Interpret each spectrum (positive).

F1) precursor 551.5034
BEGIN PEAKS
551.5044, 100.0 C35H67O4+ (precursor)
95.0857, 66.4 C7H11+
81.0701, 45.0 C6H9+
109.1014, 28.4 C8H13+
83.0859, 25.1 C6H11+
85.1013, 19.2 C6H13+
97.1014, 18.3 C7H13+
123.1170, 17.3 C9H15+
111.1167, 12.1 C8H15+
137.1326, 10.3 C10H17+
282.2796, 9.0
549.8267, 8.0
236.0646, 7.4
375.1855, 6.3
END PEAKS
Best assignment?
Best ion formula, uncertain: C35H67O4+. Estimated probability 0.70. Eluted at 413 s.

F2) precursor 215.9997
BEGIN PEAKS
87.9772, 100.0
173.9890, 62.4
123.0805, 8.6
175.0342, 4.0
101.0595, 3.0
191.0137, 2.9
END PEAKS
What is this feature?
Losses from the precursor: C2H2O to 173.9890. No confident formula. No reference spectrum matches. Eluted at 421 s.

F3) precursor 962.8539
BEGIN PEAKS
225.1278, 100.0 C16H17O+
189.0911, 82.7 C12H13O2+
171.0807, 76.6 C12H11O+
187.0757, 69.5 C12H11O2+
433.3478, 53.6 C31H45O+
95.0857, 37.5 C7H11+
211.1122, 32.4 C15H15O+
81.0701, 31.1 C6H9+
223.1120, 30.6 C16H15O+
451.3590, 29.7 C31H47O2+
237.1278, 28.5 C17H17O+
425.3027, 27.9
197.0965, 27.5 C14H13O+
243.1383, 25.6 C16H19O2+
END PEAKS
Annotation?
Best ion formula, uncertain: C63H112NO5+. Estimated probability 0.56. Eluted at 422 s.

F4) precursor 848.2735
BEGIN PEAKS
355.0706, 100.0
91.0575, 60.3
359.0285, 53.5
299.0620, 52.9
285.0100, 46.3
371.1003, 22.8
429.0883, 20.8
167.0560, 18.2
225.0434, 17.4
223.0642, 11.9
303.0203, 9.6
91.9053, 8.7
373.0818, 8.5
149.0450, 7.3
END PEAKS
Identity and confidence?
Likely siloxane background ion. Estimated probability 0.95. Eluted at 422 s.

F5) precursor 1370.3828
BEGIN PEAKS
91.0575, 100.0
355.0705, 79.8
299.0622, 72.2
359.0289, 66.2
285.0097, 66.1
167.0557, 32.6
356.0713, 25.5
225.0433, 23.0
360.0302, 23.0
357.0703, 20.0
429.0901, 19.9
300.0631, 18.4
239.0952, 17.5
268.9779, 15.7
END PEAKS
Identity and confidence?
Likely siloxane background ion. Estimated probability 0.95. Eluted at 422 s.

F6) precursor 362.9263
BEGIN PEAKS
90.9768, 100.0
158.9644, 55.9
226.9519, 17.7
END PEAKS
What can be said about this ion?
Likely inorganic or metal-containing ion. Estimated probability 0.80. Eluted at 424 s.

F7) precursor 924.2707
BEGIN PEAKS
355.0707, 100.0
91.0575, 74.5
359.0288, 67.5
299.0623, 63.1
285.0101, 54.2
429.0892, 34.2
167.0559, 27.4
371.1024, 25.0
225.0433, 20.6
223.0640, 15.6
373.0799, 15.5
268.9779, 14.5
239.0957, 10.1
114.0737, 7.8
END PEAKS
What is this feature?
Likely siloxane background ion. Estimated probability 0.95. Eluted at 427 s.

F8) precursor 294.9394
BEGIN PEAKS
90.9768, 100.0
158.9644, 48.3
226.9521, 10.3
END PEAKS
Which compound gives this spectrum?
Likely inorganic or metal-containing ion. Estimated probability 0.80. Eluted at 427 s.

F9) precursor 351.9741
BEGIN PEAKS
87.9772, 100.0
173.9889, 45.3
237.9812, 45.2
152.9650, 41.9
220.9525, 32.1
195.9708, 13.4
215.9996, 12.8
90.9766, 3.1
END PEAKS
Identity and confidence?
Likely inorganic or metal-containing ion. Estimated probability 0.80. Eluted at 427 s.

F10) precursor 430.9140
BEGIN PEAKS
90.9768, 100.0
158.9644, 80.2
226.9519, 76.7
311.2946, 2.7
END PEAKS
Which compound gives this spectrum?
Probably not a sample metabolite as such: salt cluster ion, C6H6O12Na7+. Estimated probability 0.84. Eluted at 429 s.

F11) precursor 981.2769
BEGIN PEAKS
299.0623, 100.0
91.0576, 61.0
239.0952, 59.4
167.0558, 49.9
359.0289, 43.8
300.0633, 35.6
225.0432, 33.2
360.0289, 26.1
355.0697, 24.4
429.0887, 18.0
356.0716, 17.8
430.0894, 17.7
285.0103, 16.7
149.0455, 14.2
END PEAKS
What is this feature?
Likely siloxane background ion. Estimated probability 0.95. Eluted at 435 s.

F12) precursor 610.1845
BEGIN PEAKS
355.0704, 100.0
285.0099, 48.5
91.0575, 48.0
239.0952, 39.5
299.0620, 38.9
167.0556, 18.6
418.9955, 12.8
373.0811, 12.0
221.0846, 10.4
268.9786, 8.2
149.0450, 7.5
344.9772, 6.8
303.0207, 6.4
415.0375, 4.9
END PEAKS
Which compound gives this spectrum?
Likely siloxane background ion. Estimated probability 0.95. Eluted at 438 s.

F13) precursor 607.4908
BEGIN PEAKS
607.4921, 100.0 C35H68NaO6+ (precursor)
299.2585, 19.8 C18H35O3+
309.2419, 18.6 C19H33O3+
461.5246, 3.7
109.1014, 3.3 C8H13+
431.2460, 3.2
85.0117, 3.2
425.4444, 3.2
184.2150, 3.1
128.1310, 3.0
102.1191, 2.7
END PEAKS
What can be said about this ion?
Best ion formula, uncertain: C35H68NaO6+. Eluted at 443 s.

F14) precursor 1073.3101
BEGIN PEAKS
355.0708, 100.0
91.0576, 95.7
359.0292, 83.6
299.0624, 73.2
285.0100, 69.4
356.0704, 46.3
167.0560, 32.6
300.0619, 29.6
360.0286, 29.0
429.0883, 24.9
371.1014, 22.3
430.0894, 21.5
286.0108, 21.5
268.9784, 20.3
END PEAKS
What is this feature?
Likely siloxane background ion. Estimated probability 0.95. Eluted at 447 s.

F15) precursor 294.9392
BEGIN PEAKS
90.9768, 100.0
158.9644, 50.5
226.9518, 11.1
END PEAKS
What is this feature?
Likely inorganic or metal-containing ion. Estimated probability 0.80. Eluted at 448 s.

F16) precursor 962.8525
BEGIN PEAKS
225.1276, 100.0 C16H17O+
189.0913, 85.3 C12H13O2+
171.0807, 84.0 C12H11O+
187.0756, 65.0 C12H11O2+
433.3466, 57.8 C31H45O+
211.1119, 37.7 C15H15O+
223.1117, 35.5 C16H15O+
425.3069, 29.5 C28H41O3+
237.1284, 29.0 C17H17O+
95.0858, 28.2 C7H11+
197.0966, 26.2 C14H13O+
243.1384, 26.0 C16H19O2+
451.3575, 24.8 C31H47O2+
175.0753, 24.6 C11H11O2+
END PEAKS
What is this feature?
Best ion formula, uncertain: C63H112NO5+. Estimated probability 0.56. Eluted at 449 s.

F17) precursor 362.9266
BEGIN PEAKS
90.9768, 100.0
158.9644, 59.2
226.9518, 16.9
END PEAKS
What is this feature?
Probably not a sample metabolite as such: salt cluster ion, C5H5O10Na6+. Estimated probability 0.94. Eluted at 449 s.

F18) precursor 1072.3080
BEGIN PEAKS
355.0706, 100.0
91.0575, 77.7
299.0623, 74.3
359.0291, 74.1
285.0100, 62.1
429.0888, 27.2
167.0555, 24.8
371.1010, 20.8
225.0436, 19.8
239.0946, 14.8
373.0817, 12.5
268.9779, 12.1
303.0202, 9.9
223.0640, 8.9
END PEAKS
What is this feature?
Likely siloxane background ion. Estimated probability 0.95. Eluted at 450 s.

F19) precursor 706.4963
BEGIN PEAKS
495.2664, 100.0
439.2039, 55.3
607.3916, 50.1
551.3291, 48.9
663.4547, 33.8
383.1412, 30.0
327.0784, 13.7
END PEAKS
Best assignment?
Ranked ion formulas (unconfirmed): C44H69NO4P+ (100% of fragment height). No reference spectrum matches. Eluted at 454 s.

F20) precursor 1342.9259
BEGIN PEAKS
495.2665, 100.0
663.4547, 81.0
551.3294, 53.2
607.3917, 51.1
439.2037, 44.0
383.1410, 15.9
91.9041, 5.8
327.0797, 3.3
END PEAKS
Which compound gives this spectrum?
The ion is C84H130NO8P2+. Another ion of the same compound would help confirm this. Much of the strong signal is not assigned to this ion. Eluted at 456 s.

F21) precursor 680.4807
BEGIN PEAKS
495.2666, 100.0 C30H40O4P+
607.3921, 53.2 C38H56O4P+
551.3292, 52.3 C34H48O4P+
439.2041, 43.4 C26H32O4P+
663.4547, 32.4 C42H64O4P+
383.1408, 22.5 C22H24O4P+
327.0795, 8.1
91.9068, 3.7
91.9009, 2.8
525.4824, 2.2
437.6823, 2.1
END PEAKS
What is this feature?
[M+NH4]+ of C42H63O4P, probably Tris(2,4-di-tert-butylphenyl)phosphate, CC(C)(C)c1ccc(OP(=O)(Oc2ccc(C(C)(C)C)cc2C(C)(C)C)Oc2ccc(C(C)(C)C)cc2C(C)(C)C)c(C(C)(C)C)c1. Class: Organic phosphoric acids and derivatives. Estimated probability 0.84. Eluted at 459 s.
Structure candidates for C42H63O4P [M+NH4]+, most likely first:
  Tris(2,4-di-tert-butylphenyl)phosphate, CC(C)(C)c1ccc(OP(=O)(Oc2ccc(C(C)(C)C)cc2C(C)(C)C)Oc2ccc(C(C)(C)C)cc2C(C)(C)C)c(C(C)(C)C)c1: 0.84
  other: 0.16

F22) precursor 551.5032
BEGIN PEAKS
551.5041, 100.0 C35H67O4+ (precursor)
95.0857, 42.4 C7H11+
81.0702, 30.2 C6H9+
109.1014, 23.6 C8H13+
83.0857, 22.8 C6H11+
97.1013, 19.9 C7H13+
123.1172, 15.9 C9H15+
85.1014, 14.3 C6H13+
111.1168, 9.9 C8H15+
137.1325, 6.4 C10H17+
151.1483, 5.3 C11H19+
91.9036, 4.7
125.1327, 2.4 C9H17+
85.0648, 2.1 C5H9O+
END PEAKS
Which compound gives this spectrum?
Best ion formula, uncertain: C35H67O4+. Estimated probability 0.70. Eluted at 460 s.

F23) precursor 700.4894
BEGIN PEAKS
120.9663, 100.0
164.0086, 64.8 C2H8NNaO4P+
523.4730, 54.2 C33H63O4+
545.4549, 52.4
643.4324, 46.3 C33H65NaO8P+
700.4894, 29.5 C36H72NNaO8P+ (precursor)
559.4697, 24.7 C34H64NaO4+
95.0857, 23.7 C7H11+
537.4883, 21.6
81.0702, 19.2 C6H9+
178.0245, 15.6 C3H10NNaO4P+
657.4476, 14.5 C34H67NaO8P+
109.1015, 14.0 C8H13+
83.0859, 9.8 C6H11+
END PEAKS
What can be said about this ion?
The ion is C36H72NNaO8P+. Estimated probability 0.97. Eluted at 461 s.

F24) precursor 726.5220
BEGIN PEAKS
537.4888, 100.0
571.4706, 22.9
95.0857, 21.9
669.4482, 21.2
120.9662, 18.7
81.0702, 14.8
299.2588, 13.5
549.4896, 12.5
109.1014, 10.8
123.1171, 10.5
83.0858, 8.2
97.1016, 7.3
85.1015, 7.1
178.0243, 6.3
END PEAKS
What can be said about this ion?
Fragments with one fitting formula: 123.1171 C9H15+, 109.1014 C8H13+, 97.1016 C7H13+, 95.0857 C7H11+, 85.1015 C6H13+, 83.0858 C6H11+, 81.0702 C6H9+. Ranked ion formulas (unconfirmed): C46H68N3O4+ (91% of fragment height). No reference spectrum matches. Eluted at 461 s.

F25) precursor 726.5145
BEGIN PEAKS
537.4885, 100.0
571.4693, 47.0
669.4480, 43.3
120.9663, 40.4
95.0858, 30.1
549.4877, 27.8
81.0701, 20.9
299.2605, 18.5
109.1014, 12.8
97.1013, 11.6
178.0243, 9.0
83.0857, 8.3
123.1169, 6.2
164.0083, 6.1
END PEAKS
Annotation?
Fragments with one fitting formula: 123.1169 C9H15+, 109.1014 C8H13+, 97.1013 C7H13+, 95.0858 C7H11+, 83.0857 C6H11+, 81.0701 C6H9+. No confident formula. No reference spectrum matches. Eluted at 462 s.

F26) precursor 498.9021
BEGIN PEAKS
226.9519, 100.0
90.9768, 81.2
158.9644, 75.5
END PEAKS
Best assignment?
Probably not a sample metabolite as such: salt cluster ion, C7H3O10F6Na6+. Estimated probability 0.96. Eluted at 463 s.

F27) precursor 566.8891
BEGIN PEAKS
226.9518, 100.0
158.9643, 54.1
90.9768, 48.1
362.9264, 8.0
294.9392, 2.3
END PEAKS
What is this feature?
Likely inorganic or metal-containing ion. Estimated probability 0.80. Eluted at 463 s.

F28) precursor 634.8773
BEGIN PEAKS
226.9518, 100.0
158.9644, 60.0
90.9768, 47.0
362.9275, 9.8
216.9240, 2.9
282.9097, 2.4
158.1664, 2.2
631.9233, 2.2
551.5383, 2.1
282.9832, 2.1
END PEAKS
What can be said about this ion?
Likely inorganic or metal-containing ion. Estimated probability 0.80. Eluted at 463 s.

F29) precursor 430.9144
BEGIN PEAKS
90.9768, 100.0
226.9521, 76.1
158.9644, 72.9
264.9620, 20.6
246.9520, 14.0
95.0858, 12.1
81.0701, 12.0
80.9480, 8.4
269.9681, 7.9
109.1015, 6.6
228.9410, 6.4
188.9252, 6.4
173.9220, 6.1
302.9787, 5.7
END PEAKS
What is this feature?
Probably not a sample metabolite as such: salt cluster ion, C6H6O12Na7+. Estimated probability 0.84. Eluted at 464 s.

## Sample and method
Source: Bacillus subtilis
Mass spectrometer: Q Exactive
Data set: Bacillus-Fungus interaction IV
